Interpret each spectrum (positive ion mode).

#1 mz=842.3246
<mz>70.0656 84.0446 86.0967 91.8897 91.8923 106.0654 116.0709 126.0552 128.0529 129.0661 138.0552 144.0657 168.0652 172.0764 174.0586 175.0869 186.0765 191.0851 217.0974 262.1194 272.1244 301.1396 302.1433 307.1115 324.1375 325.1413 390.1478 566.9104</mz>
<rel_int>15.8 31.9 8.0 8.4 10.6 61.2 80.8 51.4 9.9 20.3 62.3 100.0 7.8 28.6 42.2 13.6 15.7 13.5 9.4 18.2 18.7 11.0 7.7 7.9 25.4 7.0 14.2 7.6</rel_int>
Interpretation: By mass alone: 144.0657 C6H10NO3+, 138.0552 C7H8NO2+, 126.0552 C6H8NO2+, 116.0709 C5H10NO2+, 106.0654 C7H8N+. RT 2.4 min.

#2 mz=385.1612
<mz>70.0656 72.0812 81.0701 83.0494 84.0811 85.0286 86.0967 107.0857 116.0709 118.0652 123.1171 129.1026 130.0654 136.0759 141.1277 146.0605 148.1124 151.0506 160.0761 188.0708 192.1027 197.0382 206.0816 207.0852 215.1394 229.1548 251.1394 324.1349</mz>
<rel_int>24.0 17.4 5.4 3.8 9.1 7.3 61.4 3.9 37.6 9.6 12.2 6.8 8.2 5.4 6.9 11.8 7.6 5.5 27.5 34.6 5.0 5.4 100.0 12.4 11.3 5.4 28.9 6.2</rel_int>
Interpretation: Likely formula C17H21NO8 ([M+NH4]+, ion C17H25N2O8+). A better scan would help confirm this. Estimated probability 0.82. RT 2.4 min.

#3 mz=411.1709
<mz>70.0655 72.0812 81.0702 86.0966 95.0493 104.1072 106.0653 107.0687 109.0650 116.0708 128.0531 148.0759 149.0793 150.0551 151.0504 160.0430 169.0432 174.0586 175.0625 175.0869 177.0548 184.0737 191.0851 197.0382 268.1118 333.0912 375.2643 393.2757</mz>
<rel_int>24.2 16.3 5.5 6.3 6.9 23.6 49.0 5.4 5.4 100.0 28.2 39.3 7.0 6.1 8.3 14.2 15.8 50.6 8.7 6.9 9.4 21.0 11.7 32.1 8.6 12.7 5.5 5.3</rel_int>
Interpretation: By mass alone: 116.0708 C5H10NO2+, 106.0653 C7H8N+, 104.1072 C5H14NO+, 72.0812 C4H10N+, 70.0655 C4H8N+. RT 2.5 min.

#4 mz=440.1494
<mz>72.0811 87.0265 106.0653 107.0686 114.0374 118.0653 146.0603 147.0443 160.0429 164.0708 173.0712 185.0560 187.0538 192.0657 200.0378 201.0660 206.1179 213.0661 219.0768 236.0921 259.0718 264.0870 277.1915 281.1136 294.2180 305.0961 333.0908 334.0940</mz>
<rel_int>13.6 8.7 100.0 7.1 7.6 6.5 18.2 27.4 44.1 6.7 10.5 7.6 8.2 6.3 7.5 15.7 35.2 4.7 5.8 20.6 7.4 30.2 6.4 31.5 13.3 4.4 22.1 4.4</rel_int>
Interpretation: Likely formula C19H25N3O7S ([M+H]+, ion C19H26N3O7S+). Estimated probability 0.76. RT 2.5 min.

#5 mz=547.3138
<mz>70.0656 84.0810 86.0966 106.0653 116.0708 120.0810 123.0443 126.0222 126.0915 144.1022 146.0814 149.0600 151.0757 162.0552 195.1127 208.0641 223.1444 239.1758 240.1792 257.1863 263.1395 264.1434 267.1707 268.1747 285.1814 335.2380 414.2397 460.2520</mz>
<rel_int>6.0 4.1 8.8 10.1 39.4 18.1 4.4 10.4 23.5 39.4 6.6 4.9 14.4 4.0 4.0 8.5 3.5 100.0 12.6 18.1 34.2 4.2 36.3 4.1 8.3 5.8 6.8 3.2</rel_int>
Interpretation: Assigned ions: 239.1758 C13H23N2O2+, 144.1022 C7H14NO2+, 116.0708 C5H10NO2+. Likely formula C28H42N4O7 ([M+H]+, ion C28H43N4O7+). Estimated probability 0.90. RT 2.7 min.

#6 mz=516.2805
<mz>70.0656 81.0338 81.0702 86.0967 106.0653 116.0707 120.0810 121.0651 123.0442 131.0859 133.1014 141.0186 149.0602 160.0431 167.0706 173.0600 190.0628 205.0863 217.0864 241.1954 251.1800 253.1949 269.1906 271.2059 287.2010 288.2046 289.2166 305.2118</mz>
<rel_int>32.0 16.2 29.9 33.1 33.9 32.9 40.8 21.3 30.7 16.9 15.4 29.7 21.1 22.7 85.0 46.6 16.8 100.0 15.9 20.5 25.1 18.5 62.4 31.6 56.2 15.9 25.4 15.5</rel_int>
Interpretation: Fragment formulas: 205.0863 C12H13O3+, 167.0706 C9H11O3+. Best ion formula, uncertain: C25H42NO10+. Estimated probability 0.53. RT 2.8 min.

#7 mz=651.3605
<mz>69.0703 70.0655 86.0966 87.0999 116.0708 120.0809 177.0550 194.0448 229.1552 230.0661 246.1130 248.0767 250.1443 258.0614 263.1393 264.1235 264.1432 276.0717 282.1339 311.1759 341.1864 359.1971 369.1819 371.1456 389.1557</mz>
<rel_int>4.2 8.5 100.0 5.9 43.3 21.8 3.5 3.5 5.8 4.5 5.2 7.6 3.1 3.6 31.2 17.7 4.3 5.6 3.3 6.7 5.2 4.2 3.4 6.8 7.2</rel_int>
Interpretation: Likely formula C32H50N4O10 ([M+H]+, ion C32H51N4O10+). A better scan would help confirm this. Estimated probability 0.79. RT 3.1 min.

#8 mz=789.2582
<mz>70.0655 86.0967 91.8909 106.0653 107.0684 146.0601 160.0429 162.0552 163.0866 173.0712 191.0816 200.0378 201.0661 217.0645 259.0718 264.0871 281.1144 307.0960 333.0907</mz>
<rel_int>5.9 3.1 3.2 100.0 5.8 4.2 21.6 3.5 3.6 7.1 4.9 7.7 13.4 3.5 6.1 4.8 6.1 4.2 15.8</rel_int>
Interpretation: By mass alone: 106.0653 C7H8N+, 70.0655 C4H8N+. RT 3.1 min.

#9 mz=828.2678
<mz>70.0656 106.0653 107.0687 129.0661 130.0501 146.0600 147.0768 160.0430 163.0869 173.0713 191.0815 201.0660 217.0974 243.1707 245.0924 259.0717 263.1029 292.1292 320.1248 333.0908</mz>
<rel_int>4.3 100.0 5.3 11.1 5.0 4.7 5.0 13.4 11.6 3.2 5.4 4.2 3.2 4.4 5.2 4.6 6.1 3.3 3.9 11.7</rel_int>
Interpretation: By mass alone: 147.0768 C5H11N2O3+, 130.0501 C5H8NO3+, 129.0661 C5H9N2O2+, 106.0653 C7H8N+. RT 3.2 min.

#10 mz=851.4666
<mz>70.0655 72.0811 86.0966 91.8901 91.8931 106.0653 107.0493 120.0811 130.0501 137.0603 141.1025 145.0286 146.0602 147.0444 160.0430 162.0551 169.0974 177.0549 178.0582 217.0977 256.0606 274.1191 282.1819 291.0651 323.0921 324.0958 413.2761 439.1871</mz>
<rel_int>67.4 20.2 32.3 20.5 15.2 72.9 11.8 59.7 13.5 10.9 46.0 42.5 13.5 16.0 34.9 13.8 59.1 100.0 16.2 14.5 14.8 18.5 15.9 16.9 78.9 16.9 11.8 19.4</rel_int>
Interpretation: By mass alone: 169.0974 C8H13N2O2+, 141.1025 C7H13N2O+, 120.0811 C8H10N+, 106.0653 C7H8N+, 70.0655 C4H8N+. RT 3.4 min.

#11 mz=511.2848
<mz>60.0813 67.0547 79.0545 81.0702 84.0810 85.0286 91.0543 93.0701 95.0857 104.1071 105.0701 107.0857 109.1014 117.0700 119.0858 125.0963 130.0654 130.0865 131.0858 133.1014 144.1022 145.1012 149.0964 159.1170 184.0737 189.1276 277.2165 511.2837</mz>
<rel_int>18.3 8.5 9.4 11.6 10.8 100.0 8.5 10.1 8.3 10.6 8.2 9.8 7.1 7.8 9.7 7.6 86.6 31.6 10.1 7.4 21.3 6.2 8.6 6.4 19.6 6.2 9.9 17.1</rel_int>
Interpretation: By mass alone: 144.1022 C7H14NO2+, 130.0865 C6H12NO2+, 130.0654 C9H8N+, 85.0286 C4H5O2+, 60.0813 C3H10N+. Tentative formulas, best first: C26H43N2O6S+ (score 0.55, explains 100%). RT 3.5 min.

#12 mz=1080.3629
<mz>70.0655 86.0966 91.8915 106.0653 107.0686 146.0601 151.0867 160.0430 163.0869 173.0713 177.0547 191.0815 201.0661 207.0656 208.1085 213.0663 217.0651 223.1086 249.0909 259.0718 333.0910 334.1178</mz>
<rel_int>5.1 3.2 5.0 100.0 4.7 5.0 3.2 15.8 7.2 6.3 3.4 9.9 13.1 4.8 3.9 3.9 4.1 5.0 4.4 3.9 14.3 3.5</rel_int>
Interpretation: By mass alone: 106.0653 C7H8N+, 70.0655 C4H8N+. RT 3.7 min.

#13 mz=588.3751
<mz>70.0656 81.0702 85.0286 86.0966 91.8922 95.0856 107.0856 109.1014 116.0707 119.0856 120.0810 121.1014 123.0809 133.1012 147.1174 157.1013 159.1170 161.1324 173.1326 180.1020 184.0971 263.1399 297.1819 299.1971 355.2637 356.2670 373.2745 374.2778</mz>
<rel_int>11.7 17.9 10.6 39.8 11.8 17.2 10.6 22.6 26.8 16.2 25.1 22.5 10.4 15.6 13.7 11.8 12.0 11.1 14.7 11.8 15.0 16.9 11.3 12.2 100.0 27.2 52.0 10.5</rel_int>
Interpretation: Best ion formula, uncertain: C30H54NO10+. Estimated probability 0.84. RT 3.8 min.

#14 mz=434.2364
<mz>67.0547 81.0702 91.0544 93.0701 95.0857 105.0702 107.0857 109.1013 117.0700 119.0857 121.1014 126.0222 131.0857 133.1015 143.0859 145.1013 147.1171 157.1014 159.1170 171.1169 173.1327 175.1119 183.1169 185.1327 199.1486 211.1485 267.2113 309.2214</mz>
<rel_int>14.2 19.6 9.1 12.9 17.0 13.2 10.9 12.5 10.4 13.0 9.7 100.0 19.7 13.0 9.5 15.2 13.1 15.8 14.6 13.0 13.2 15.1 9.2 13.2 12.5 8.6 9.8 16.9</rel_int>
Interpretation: A weak lead: FA 22:6;O amide of taurine, C24H37NO5S, [M+H-H2O]+. Estimated probability 0.76. RT 4.2 min.

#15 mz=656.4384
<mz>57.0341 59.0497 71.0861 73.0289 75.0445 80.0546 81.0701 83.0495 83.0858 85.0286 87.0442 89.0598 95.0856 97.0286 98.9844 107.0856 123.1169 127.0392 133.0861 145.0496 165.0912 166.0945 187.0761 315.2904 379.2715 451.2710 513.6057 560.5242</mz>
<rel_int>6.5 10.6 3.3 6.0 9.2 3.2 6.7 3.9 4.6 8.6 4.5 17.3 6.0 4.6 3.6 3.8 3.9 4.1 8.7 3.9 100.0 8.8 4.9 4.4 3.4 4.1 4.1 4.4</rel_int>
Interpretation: Tentative formulas, best first: C35H62NO10+ (score 0.70, explains 88%). If right, neutral C35H58O10, [M+NH4]+. Assuming C35H62NO10+: fragments: 165.0912 C10H13O2+, 59.0497 C3H7O+. RT 5.2 min.

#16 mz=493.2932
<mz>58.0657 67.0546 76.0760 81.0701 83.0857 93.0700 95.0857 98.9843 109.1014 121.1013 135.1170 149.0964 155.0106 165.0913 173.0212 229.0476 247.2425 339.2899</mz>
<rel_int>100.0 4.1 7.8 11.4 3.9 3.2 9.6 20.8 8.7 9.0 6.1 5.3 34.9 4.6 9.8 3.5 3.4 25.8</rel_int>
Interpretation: Best ion formula, uncertain: C24H46O8P+. Some main peaks are unassigned, so the spectrum may be mixed. RT 5.3 min.

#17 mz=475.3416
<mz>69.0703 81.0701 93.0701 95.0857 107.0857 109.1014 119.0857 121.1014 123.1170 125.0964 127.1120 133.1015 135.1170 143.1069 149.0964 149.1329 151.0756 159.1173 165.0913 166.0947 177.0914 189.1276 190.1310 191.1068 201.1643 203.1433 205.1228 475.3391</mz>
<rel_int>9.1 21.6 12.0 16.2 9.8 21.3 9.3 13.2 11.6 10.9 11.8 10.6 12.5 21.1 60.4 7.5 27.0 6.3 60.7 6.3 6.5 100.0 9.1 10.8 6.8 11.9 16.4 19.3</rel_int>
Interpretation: Peaks explained: 189.1276 C13H17O+, 165.0913 C10H13O2+, 149.0964 C10H13O+. Best ion formula, uncertain: C29H47O5+. Estimated probability 0.69. RT 5.5 min.

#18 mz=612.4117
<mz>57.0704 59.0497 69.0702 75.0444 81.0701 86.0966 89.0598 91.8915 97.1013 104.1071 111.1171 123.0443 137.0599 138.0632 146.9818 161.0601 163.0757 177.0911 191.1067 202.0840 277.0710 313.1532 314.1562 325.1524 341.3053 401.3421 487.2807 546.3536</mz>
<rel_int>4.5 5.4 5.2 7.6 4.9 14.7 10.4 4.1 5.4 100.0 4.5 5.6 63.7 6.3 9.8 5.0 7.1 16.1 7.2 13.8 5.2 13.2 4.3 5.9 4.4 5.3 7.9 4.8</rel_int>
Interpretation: The ion is C33H58NO9+. Likely class: Prenol lipids. A better scan would help confirm this. Estimated probability 0.91. RT 5.6 min.

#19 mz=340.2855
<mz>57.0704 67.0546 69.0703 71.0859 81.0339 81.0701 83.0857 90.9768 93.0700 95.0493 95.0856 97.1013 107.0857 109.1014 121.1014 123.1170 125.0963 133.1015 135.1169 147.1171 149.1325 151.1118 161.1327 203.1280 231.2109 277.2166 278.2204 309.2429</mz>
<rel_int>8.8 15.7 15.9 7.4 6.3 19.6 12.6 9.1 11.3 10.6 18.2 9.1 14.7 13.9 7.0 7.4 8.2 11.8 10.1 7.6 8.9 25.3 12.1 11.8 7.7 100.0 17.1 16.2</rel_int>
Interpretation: Precursor loses CH5N to 309.2429. Fragment formulas: 277.2166 C18H29O2+, 151.1118 C10H15O+, 81.0701 C6H9+. Likely formula C20H34O3 ([M+NH4]+, ion C20H38NO3+). Estimated probability 0.88. RT 6.3 min.

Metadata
Organism or sample type: Mus musculus
Mass spectrometer: Q Exactive
Material: feces
Method: C18 positive mode DDA Q Exactive
Data set: Maternal Infant Mouse Antibiotics
